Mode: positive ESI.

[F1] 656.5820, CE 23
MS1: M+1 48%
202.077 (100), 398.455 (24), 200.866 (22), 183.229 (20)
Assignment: Tentative composition C39H78NO6+. Eluted at 1179 s.

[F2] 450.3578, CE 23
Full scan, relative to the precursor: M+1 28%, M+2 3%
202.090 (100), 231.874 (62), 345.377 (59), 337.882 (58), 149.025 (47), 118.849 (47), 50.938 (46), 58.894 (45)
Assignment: Tentative composition C27H48NO4+. A better scan would help confirm this. Some main peaks are unassigned, so the spectrum may be mixed. Eluted at 1188 s.

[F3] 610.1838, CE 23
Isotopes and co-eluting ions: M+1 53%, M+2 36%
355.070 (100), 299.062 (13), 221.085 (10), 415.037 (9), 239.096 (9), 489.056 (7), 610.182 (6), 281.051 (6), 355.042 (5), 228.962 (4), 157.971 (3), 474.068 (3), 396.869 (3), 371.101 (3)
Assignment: Likely siloxane background ion. Eluted at 1184 s.

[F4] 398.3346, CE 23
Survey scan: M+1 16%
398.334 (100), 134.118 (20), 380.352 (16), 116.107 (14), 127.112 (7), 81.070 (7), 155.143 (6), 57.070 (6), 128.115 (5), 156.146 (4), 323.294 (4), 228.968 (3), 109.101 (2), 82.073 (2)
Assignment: Ion formula C24H45O4+; adduct and structure open. What was isolated is the M+1 isotope of that ion. Eluted at 1192 s.

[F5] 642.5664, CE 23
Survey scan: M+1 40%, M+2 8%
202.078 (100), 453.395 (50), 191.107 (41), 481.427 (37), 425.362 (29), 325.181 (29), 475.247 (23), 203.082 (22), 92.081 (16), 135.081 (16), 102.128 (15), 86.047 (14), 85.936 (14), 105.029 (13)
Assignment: Ion formula C38H76NO6+; adduct and structure open. Eluted at 1179 s.

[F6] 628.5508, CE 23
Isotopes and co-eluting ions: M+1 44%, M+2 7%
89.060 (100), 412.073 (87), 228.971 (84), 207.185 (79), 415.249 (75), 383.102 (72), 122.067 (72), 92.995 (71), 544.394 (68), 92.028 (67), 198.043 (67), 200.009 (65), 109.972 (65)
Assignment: Tentative composition C37H74NO6+. A better scan would help confirm this. Some main peaks are unassigned, so the spectrum may be mixed. Eluted at 1182 s.

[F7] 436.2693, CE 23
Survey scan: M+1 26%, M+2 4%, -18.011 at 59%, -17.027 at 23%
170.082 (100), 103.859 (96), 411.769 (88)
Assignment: Tentative composition C24H38NO6+. Eluted at 1176 s.

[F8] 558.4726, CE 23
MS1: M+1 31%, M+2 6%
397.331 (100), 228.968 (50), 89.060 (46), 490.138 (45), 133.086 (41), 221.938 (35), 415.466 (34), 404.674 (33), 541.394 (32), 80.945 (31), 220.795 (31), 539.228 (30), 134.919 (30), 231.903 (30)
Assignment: Tentative composition C32H64NO6+. Eluted at 1190 s.

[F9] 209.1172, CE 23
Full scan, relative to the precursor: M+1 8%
209.117 (100, precursor), 135.080 (75, C9H11O+ (loss of C3H6O2))
Assignment: C12H17O3+; most likely C12H16O3 as [M+H]+. No structure assigned. Eluted at 1191 s.

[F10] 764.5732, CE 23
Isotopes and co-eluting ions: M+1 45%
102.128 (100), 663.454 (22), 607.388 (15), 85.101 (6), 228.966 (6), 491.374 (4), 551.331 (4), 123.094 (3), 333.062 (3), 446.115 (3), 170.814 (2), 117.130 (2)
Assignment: Unassigned. Eluted at 1178 s.

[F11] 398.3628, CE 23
398.363 (100, precursor), 380.352 (68, C24H46NO2+ (loss of H2O)), 134.118 (67, C6H16NO2+), 116.107 (58, C6H14NO+), 127.112 (34, C8H15O+), 81.070 (24, C6H9+), 57.070 (22, C4H9+), 155.143 (22, C10H19O+), 128.115 (12), 323.294 (11, C21H39O2+ (loss of C3H9NO)), 156.147 (10), 228.964 (8), 58.073 (7), 95.086 (7, C7H11+)
Assignment: Tentatively the lipid FA 18:1 amide of diisopropanolamine (C24H47NO3, [M+H]+). The spectrum may be mixed. Eluted at 1183 s.

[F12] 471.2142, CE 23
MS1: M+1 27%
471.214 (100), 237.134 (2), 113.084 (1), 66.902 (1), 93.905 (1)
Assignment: Tentative composition C25H36KO6+. Eluted at 1176 s.

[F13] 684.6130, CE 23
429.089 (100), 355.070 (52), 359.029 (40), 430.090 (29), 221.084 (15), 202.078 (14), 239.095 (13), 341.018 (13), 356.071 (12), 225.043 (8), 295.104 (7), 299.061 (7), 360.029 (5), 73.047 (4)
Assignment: Likely siloxane background ion. The spectrum may be mixed. Eluted at 1196 s.

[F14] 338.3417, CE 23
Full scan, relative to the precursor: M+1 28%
338.342 (100, precursor), 321.315 (10, C22H41O+ (loss of NH3)), 303.305 (6, C22H39+ (loss of H2O + NH3)), 97.101 (2, C7H13+), 228.960 (2), 228.973 (2), 226.216 (1, C14H28NO+ (loss of C8H16)), 142.123 (1, C8H16NO+ (loss of C14H28)), 334.023 (1), 256.264 (1, C16H34NO+ (loss of C6H10)), 83.085 (1, C6H11+), 103.937 (1), 71.086 (1, C5H11+), 185.220 (1)
Assignment: Tentatively the lipid FA 22:1 amide (C22H43NO, [M+H]+). Eluted at 1181 s.

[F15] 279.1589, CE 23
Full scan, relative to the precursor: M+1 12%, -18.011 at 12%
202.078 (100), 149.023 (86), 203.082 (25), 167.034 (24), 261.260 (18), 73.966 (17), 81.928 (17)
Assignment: Ion formula C16H23O4+; adduct and structure open. A better scan would help confirm this. Eluted at 1179 s.

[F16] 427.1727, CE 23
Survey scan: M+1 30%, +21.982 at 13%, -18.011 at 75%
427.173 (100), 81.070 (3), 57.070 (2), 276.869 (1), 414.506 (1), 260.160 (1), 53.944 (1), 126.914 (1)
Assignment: Tentatively C=C1C(=O)OC2C=C(COC(C)=O)CCC=C(C=O)CC(OC(=O)C(C)CC)C12 (C22H28O7, [M+Na]+). Eluted at 1189 s.

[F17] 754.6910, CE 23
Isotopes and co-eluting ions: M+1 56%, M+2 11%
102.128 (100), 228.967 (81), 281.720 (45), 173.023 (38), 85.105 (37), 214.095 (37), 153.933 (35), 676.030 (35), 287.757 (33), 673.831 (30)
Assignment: Tentative composition C46H92NO6+. Some main peaks are unassigned, so the spectrum may be mixed. Eluted at 1183 s.

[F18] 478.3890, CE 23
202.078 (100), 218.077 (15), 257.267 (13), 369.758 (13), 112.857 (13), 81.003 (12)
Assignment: Tentative composition C29H52NO4+. The spectrum may be mixed. Eluted at 1180 s.

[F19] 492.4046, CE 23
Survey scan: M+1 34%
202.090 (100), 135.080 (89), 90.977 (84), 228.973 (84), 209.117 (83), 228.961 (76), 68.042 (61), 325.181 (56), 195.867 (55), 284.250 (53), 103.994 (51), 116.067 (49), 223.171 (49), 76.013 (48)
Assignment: Tentative composition C30H54NO4+. A better scan would help confirm this. Some main peaks are unassigned, so the spectrum may be mixed. Eluted at 1188 s.

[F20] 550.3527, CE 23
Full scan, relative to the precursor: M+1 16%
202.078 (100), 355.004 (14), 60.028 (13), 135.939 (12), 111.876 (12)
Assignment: Candidate ion formulas, none certain: C34H48NO5+ 0.10. Eluted at 1180 s.

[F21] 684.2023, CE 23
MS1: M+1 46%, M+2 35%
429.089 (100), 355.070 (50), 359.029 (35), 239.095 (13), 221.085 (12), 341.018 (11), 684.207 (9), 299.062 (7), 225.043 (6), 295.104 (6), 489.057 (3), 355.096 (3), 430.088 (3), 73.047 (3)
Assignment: Likely siloxane background ion. Eluted at 1192 s.

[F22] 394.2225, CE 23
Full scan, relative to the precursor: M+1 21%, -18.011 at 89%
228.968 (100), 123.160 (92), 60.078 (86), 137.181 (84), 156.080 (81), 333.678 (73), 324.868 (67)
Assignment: Tentative composition C21H32NO6+. Another ion of the same compound would help confirm this. Eluted at 1185 s.

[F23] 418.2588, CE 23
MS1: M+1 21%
202.078 (100, C16H10+•), 418.260 (27, precursor), 136.995 (18), 204.134 (17), 84.036 (16), 217.219 (15), 156.959 (15)
Assignment: Tentative composition C24H36NO5+. Another ion of the same compound would help confirm this. Eluted at 1179 s.

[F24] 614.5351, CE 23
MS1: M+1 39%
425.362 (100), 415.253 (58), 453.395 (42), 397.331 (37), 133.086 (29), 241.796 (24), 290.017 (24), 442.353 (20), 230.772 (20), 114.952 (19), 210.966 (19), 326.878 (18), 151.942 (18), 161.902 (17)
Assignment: C36H72NO6+; most likely C36H68O6 as [M+NH4]+. No structure assigned. Some main peaks are unassigned, so the spectrum may be mixed. Eluted at 1176 s.

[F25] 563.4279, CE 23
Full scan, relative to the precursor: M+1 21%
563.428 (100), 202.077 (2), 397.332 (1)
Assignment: Tentative composition C32H60NaO6+. Eluted at 1180 s.

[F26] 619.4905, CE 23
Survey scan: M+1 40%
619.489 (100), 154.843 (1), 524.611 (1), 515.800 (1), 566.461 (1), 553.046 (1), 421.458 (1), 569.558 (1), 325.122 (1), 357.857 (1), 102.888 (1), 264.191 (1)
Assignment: Tentative composition C36H68NaO6+. Another ion of the same compound would help confirm this. Eluted at 1187 s.

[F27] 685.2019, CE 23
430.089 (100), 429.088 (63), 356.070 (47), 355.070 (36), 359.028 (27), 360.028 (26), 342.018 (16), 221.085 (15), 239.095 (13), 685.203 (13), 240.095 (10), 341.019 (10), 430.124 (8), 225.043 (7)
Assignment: Likely siloxane background ion. The spectrum may be mixed. Eluted at 1183 s.

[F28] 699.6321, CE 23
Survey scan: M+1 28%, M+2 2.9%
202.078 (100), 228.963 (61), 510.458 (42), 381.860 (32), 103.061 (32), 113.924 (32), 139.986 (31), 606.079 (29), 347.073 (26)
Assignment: Tentative composition C42H84NO6+. What was isolated is the M+1 isotope of that ion. Eluted at 1195 s.

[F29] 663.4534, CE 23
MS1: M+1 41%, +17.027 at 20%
607.390 (100, C38H56O4P+ (loss of C4H8)), 551.328 (86, C34H48O4P+ (loss of C8H16)), 663.452 (37, precursor), 495.266 (23, C30H40O4P+ (loss of C12H24)), 380.352 (11), 381.354 (7), 608.395 (3), 552.332 (3), 645.602 (2)
Assignment: [M+H]+ of C42H63O4P, probably Tris(2,4-di-tert-butylphenyl)phosphate, CC(C)(C)c1ccc(OP(=O)(Oc2ccc(C(C)(C)C)cc2C(C)(C)C)Oc2ccc(C(C)(C)C)cc2C(C)(C)C)c(C(C)(C)C)c1. Class: Organic phosphoric acids and derivatives. Eluted at 1185 s.
Chance of each structure for C42H63O4P [M+H]+: Tris(2,4-di-tert-butylphenyl)phosphate, CC(C)(C)c1ccc(OP(=O)(Oc2ccc(C(C)(C)C)cc2C(C)(C)C)Oc2ccc(C(C)(C)C)cc2C(C)(C)C)c(C(C)(C)C)c1 (0.78) | other (0.22)

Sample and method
Organism or sample type: Homo sapiens
Mass spectrometer: Thermo Orbitrap Exploris 240
Treatment: mock infection
Material: cultured fibroblast cells
Strain: HFF-hTERT fibroblasts
Time: 24 hours post infection
Run details: infection status: Uninfected; sample source: Primary human fibroblast cells (HFF)
Study: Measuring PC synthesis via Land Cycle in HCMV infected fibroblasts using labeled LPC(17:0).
